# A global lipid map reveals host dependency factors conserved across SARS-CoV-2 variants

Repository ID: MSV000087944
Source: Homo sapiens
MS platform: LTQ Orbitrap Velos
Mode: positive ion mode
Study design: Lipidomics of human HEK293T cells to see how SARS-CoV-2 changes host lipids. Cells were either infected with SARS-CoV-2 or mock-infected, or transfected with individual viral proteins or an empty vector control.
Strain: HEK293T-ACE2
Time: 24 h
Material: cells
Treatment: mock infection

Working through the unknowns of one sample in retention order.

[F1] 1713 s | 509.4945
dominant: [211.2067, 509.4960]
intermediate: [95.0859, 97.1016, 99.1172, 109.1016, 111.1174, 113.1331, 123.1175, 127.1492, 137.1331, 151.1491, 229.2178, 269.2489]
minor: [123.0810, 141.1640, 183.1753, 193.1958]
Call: Tentative composition C33H65O3+. Estimated probability 0.81.
Peak assignments: m/z 95.0859 C7H11+; m/z 97.1016 C7H13+; m/z 99.1172 C7H15+; m/z 109.1016 C8H13+; m/z 111.1174 C8H15+; m/z 113.1331 C8H17+; m/z 123.0810 C8H11O+; m/z 123.1175 C9H15+; m/z 127.1492 C9H19+; m/z 137.1331 C10H17+; m/z 141.1640 C10H21+; m/z 151.1491 C11H19+; m/z 183.1753 C12H23O+; m/z 193.1958 C14H25+; m/z 211.2067 C14H27O+; m/z 229.2178 C14H29O2+; m/z 269.2489 C17H33O2+; m/z 509.4960 C33H65O3+ precursor

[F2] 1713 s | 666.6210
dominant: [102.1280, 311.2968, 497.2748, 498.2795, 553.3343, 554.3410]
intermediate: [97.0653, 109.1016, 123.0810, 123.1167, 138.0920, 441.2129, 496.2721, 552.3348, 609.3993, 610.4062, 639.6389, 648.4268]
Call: Tentative composition C45H80NO2+. This scan alone may not settle the call.

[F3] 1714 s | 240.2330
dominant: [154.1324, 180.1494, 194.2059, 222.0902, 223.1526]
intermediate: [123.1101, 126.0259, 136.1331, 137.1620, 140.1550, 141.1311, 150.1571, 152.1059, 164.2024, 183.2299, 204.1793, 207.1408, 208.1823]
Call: Tentative composition C15H30NO+. This scan alone may not settle the call. Some main peaks are unassigned, so the spectrum may be mixed.

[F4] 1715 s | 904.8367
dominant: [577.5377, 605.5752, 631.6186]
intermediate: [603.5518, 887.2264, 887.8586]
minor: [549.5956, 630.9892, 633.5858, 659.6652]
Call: Ion formula C57H110NO6+; adduct and structure open. This scan alone may not settle the call.

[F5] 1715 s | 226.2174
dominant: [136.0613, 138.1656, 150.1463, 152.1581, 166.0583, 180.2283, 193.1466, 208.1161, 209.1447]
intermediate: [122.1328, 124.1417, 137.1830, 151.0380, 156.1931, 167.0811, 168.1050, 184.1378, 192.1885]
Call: Tentative composition C14H28NO+. This scan alone may not settle the call. Some main peaks are unassigned, so the spectrum may be mixed.

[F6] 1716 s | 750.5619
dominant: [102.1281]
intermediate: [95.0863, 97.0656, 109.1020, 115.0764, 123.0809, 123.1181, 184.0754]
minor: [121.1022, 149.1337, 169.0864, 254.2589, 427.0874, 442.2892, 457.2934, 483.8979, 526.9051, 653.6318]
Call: Low-mass fragments fit 123.1181 C9H15+, 123.0809 C8H11O+, 115.0764 C6H11O2+, 109.1020 C8H13+, 102.1281 C6H16N+, 97.0656 C6H9O+, 95.0863 C7H11+.

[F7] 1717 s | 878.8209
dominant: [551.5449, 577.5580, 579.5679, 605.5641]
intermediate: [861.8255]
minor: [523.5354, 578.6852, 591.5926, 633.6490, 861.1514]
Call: Tentative composition C55H108NO6+.

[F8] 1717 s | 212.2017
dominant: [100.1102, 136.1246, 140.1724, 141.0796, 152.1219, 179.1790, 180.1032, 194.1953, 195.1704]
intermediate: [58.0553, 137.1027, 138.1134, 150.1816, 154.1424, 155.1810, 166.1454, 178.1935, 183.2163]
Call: Tentative composition C13H26NO+. Some main peaks are unassigned, so the spectrum may be mixed.

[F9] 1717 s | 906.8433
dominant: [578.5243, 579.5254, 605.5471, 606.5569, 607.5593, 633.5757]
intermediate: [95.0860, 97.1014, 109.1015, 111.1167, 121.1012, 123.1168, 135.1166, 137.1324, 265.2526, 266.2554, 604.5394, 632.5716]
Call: Ion formula C57H110NO6+; adduct and structure open. What was isolated is the M+2 isotope of that ion.

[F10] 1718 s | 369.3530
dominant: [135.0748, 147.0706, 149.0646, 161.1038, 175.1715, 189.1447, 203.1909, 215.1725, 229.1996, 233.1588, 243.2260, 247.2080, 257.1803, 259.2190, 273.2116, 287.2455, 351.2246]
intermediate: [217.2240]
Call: Ion formula C27H45+; adduct and structure open. This scan alone may not settle the call. Some main peaks are unassigned, so the spectrum may be mixed.

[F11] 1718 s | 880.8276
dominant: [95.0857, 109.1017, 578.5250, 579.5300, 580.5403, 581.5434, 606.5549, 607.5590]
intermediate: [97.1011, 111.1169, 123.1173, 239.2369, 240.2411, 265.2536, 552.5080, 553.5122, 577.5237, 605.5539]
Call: Ion formula C55H108NO6+; adduct and structure open. What was isolated is the M+2 isotope of that ion.

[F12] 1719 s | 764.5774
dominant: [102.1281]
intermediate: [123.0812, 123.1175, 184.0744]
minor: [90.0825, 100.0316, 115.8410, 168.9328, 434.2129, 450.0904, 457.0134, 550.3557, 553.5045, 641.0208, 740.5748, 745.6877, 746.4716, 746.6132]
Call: Low-mass fragments fit 123.1175 C9H15+, 123.0812 C8H11O+, 102.1281 C6H16N+.

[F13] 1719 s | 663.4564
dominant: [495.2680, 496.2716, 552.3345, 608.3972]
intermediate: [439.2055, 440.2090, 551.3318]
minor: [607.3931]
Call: [M+H]+ of C42H63O4P, probably Tris(2,4-di-tert-butylphenyl)phosphate, CC(C)(C)c1ccc(OP(=O)(Oc2ccc(C(C)(C)C)cc2C(C)(C)C)Oc2ccc(C(C)(C)C)cc2C(C)(C)C)c(C(C)(C)C)c1.

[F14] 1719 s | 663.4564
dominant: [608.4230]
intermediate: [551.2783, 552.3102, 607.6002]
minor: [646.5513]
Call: Ion formula C42H64O4P+; adduct and structure open. This scan alone may not settle the call.

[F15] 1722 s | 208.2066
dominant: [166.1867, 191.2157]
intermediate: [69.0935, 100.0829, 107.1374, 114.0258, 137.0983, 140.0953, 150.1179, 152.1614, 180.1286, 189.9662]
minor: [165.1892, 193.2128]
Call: Tentative composition C14H26N+. Some main peaks are unassigned, so the spectrum may be mixed.

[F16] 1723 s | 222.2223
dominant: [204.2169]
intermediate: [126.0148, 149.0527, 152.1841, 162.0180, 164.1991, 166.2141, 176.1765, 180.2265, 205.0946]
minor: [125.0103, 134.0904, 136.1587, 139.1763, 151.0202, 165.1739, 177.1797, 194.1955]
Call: Tentative composition C15H28N+. Another ion of the same compound would help confirm this. Some main peaks are unassigned, so the spectrum may be mixed.

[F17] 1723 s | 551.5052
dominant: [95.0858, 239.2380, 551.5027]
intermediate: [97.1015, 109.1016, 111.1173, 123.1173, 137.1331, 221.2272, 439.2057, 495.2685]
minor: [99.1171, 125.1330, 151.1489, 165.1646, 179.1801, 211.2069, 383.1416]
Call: Ion formula C35H67O4+; adduct and structure open. Estimated probability 1.00.
Peak assignments: m/z 95.0858 C7H11+; m/z 97.1015 C7H13+; m/z 99.1171 C7H15+; m/z 109.1016 C8H13+; m/z 111.1173 C8H15+; m/z 123.1173 C9H15+; m/z 125.1330 C9H17+; m/z 137.1331 C10H17+; m/z 151.1489 C11H19+; m/z 165.1646 C12H21+; m/z 211.2069 C14H27O+; m/z 221.2272 C16H29+; m/z 239.2380 C16H31O+; m/z 551.5027 C35H67O4+ precursor

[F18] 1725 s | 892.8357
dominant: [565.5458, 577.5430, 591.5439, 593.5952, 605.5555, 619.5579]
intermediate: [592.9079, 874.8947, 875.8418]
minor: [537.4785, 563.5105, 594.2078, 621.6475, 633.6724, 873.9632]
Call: Ion formula C56H110NO6+; adduct and structure open. Estimated probability 0.98.
Peak assignments: m/z 605.5555 C39H73O4+; m/z 619.5579 C39H73NO4+•

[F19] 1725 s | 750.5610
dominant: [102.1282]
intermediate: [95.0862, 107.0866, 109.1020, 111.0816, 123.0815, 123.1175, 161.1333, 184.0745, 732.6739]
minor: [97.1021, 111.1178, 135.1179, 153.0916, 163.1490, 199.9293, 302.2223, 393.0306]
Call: Low-mass fragments fit 161.1333 C12H17+, 123.1175 C9H15+, 123.0815 C8H11O+, 111.0816 C7H11O+, 109.1020 C8H13+, 107.0866 C8H11+, 102.1282 C6H16N+, 95.0862 C7H11+.

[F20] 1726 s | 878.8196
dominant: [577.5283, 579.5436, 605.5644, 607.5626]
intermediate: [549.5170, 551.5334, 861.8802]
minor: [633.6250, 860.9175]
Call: Ion formula C55H108NO6+; adduct and structure open. This scan alone may not settle the call.

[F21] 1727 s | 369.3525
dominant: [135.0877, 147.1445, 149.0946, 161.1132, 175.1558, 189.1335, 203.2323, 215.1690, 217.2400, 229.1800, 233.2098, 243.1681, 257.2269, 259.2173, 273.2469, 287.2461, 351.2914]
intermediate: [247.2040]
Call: Ion formula C27H45+; adduct and structure open. This scan alone may not settle the call. Some main peaks are unassigned, so the spectrum may be mixed.

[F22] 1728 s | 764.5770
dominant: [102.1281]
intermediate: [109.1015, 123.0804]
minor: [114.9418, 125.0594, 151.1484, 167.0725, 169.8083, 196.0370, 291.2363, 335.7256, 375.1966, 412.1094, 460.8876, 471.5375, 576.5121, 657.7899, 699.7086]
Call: Low-mass fragments fit 109.1015 C8H13+, 102.1281 C6H16N+.

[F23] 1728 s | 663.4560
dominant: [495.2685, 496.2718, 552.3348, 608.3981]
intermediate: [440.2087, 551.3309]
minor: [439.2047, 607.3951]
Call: [M+H]+ of C42H63O4P, probably Tris(2,4-di-tert-butylphenyl)phosphate, CC(C)(C)c1ccc(OP(=O)(Oc2ccc(C(C)(C)C)cc2C(C)(C)C)Oc2ccc(C(C)(C)C)cc2C(C)(C)C)c(C(C)(C)C)c1.

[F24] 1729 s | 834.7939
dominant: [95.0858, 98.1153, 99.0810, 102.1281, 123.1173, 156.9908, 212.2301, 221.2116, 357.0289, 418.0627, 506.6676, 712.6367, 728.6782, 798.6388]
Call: Tentative composition C53H104NO5+.

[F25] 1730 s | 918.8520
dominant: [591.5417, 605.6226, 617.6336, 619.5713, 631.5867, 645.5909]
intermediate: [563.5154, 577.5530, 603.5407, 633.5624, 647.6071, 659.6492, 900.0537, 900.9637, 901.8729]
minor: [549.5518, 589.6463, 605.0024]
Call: Ion formula C58H112NO6+; adduct and structure open.
